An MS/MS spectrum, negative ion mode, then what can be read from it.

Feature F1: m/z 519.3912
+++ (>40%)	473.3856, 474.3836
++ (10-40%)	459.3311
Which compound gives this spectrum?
Ion formula C28H55O8-; adduct and structure open. A better scan would help confirm this. Confidence 0.94. RT 9.7 min.
Annotated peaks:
  473.3856 = C27H53O6- (loss of CH2O2)
  459.3311 = C25H47O7- (loss of C3H8O)

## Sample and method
Organism: Asparagopsis taxiformis
Acquired on: Bruker timsTOF
Preparation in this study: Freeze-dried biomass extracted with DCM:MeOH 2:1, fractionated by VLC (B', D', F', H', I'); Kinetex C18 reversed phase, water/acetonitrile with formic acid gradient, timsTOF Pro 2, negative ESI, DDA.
Material: gametophyte thalli
Time: Fall
Sampling year: 2022
Sample metadata: temp: 26
Dataset: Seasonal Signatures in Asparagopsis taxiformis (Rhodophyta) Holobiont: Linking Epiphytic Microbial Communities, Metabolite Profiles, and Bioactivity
